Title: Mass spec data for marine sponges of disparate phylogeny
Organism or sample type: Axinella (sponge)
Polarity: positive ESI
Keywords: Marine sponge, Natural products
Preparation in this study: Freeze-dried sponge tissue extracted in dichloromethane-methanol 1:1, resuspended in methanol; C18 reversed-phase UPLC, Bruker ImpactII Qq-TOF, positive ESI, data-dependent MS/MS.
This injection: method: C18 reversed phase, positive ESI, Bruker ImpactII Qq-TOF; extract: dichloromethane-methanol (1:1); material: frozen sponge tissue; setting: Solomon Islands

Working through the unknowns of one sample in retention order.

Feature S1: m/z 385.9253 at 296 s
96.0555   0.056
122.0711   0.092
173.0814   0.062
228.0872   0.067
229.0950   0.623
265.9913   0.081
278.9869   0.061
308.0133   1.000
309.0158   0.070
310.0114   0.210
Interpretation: Ion C11H10Br2N5O+, likely [M+H]+ of C11H9Br2N5O; structure open. Some main peaks are unassigned, so the spectrum may be mixed.

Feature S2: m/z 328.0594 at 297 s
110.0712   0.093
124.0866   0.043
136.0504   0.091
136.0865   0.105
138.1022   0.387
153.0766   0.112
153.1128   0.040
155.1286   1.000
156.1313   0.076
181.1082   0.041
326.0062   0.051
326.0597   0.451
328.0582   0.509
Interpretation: Small ions: 138.1022 C7H12N3+, 136.0865 C7H10N3+, 110.0712 C5H8N3+.

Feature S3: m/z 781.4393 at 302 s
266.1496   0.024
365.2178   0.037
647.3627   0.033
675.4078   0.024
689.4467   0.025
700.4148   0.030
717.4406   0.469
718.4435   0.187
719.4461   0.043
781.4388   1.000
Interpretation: [M+H]+ of C35H60N10O8S; a weak lead is Hymenamide F, CC(C)CC1NC(=O)C(CC[S+](C)[O-])NC(=O)C(C(C)C)NC(=O)C(C)NC(=O)C2CCCN2C(=O)C2CCCN2C(=O)C(CCCNC(=N)N)NC1=O or something close to it. Class: Carboxylic acids and derivatives.
Possible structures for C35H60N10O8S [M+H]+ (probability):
  Hymenamide F, CC(C)CC1NC(=O)C(CC[S+](C)[O-])NC(=O)C(C(C)C)NC(=O)C(C)NC(=O)C2CCCN2C(=O)C2CCCN2C(=O)C(CCCNC(=N)N)NC1=O: 23%
  other: 77%

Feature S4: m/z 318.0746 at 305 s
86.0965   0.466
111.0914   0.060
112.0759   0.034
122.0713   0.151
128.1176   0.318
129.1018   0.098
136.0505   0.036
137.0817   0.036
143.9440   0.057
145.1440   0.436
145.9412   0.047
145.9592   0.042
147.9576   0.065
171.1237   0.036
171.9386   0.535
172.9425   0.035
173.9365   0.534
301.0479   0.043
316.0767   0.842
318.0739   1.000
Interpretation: Ion C11H19BrN5O+, likely [M+H]+ of C11H18BrN5O; structure open. What was isolated is the M+2 isotope of that ion.

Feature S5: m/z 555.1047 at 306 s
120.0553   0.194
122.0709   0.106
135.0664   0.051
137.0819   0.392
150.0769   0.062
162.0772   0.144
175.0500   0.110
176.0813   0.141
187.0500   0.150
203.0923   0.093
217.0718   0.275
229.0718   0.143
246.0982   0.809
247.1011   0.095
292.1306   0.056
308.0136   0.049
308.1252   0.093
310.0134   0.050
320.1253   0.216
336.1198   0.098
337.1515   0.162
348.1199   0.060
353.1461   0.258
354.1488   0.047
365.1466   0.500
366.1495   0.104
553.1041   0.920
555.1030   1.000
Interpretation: Small ions: 122.0709 C6H8N3+, 120.0553 C6H6N3+.

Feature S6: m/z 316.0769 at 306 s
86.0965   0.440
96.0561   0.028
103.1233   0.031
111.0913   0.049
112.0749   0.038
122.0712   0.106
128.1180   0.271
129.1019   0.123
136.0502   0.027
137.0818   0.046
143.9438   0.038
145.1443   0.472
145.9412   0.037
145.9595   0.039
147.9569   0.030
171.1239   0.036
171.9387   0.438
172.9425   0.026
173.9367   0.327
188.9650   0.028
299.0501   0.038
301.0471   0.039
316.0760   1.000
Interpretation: [M+H]+ of C11H18BrN5O; best candidate, uncertain: Laughine, N=C(N)NCCCCCNC(=O)c1cc(Br)c[nH]1. Class: Carboxylic acids and derivatives.
Peak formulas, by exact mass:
  86.0965 = C5H12N+
  96.0561 = C4H6N3+
  103.1233 = C5H15N2+
  111.0913 = C6H11N2+
  122.0712 = C6H8N3+ (loss of C5H11BrN2O)
  128.1180 = C6H14N3+ (loss of C5H5BrN2O)
  129.1019 = C6H13N2O+ (loss of C5H6BrN3)
  136.0502 = C6H6N3O+ (loss of C5H13BrN2)
  137.0818 = C6H9N4+ (loss of C5H10BrNO)
  143.9438 = C4H3BrN+ (loss of C7H16N4O)
  145.1443 = C6H17N4+ (loss of C5H2BrNO)
  145.9595 = C4H5BrN+ (loss of C7H14N4O)
  171.1239 = C7H15N4O+ (loss of C4H4BrN)
  171.9387 = C5H3BrNO+ (loss of C6H16N4)
  299.0501 = C11H16BrN4O+ (loss of NH3)
  316.0760 = C11H19BrN5O+ (precursor)
Possible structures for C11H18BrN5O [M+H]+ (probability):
  Laughine, N=C(N)NCCCCCNC(=O)c1cc(Br)c[nH]1: 54%
  other: 46%

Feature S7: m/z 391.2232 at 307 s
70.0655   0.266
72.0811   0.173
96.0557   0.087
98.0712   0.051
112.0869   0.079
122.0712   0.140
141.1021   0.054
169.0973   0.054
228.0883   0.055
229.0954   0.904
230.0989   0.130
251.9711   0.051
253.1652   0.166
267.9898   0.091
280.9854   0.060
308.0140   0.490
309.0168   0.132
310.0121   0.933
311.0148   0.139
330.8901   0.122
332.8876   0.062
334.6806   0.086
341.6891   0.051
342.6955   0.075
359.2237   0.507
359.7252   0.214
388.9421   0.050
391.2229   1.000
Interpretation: Small ions: 122.0712 C6H8N3+, 98.0712 C4H8N3+, 72.0811 C4H10N+, 70.0655 C4H8N+. Often a marker: 70.0655 (proline immonium); isomers are possible.

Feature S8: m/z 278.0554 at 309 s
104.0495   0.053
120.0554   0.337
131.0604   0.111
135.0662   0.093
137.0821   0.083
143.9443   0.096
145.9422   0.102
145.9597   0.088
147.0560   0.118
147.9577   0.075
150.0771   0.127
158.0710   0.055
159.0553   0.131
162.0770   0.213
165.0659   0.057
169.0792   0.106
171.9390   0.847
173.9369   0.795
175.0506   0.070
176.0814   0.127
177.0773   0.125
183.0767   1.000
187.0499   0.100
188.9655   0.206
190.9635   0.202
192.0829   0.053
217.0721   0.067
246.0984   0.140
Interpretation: Small ions: 131.0604 C8H7N2+, 120.0554 C6H6N3+, 104.0495 C7H6N+.
